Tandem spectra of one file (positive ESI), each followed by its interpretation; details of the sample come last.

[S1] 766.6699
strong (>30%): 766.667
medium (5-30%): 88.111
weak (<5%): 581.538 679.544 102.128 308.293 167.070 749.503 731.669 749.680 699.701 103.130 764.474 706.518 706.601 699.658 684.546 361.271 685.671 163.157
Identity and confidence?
Small ions: 102.128 C6H16N+, 88.111 C5H14N+. No formula scored well. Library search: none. RT 546 s.

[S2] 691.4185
strong (>30%): 413.266 691.413 [precursor]
medium (5-30%): 301.139 [C16H22NaO4+] 370.354 369.350
Identity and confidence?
Ion formula probably C40H60NaO8+. Estimated probability 0.68. RT 671 s.

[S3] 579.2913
strong (>30%): 301.140 [C16H22NaO4+]
medium (5-30%): 579.295 [precursor]
Identity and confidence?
Ion formula probably C32H44NaO8+. This scan alone may not settle the call. Estimated probability 0.79. RT 497 s.

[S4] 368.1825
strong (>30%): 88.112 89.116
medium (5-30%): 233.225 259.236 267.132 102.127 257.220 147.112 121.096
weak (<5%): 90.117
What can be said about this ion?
Small ions: 147.112 C6H15N2O2+, 102.127 C6H16N+, 88.112 C5H14N+. No formula scored well. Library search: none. RT 642 s.

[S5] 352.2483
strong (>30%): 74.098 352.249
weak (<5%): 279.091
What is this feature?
The ion is C20H34NO4+. This scan alone may not settle the call. RT 672 s.

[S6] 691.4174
strong (>30%): 413.264 [C24H38NaO4+] 691.420 [precursor]
medium (5-30%): 301.139
Best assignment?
Ion formula probably C40H60NaO8+. Estimated probability 0.72. RT 521 s.

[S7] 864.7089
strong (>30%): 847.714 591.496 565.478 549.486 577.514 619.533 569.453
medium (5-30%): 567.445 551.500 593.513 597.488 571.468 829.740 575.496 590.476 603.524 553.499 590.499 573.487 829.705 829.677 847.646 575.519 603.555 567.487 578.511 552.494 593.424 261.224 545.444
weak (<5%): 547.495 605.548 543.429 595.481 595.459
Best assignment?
Ion formula probably C55H94NO6+. This scan alone may not settle the call. RT 563 s.

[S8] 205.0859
strong (>30%): 149.023 [C8H5O3+]
medium (5-30%): 163.968 122.943 121.031 170.969 119.980
weak (<5%): 205.084 [precursor] 93.033 169.964 65.037 187.000
Identity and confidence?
Likely Monobutyl phthalate, CCCCOC(=O)c1ccccc1C(=O)O or a close isomer (C12H14O4, [M+H-H2O]+). Estimated probability 0.83. RT 675 s.
Possible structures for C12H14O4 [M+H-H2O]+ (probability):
- Monobutyl phthalate, CCCCOC(=O)c1ccccc1C(=O)O: 0.40
- other: 0.60

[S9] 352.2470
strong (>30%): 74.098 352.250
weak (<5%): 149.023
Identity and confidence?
The ion is C20H34NO4+. This scan alone may not settle the call. RT 662 s.

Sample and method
Run type: pooled QC
Method: positive mode QTOF lipidomics
Study: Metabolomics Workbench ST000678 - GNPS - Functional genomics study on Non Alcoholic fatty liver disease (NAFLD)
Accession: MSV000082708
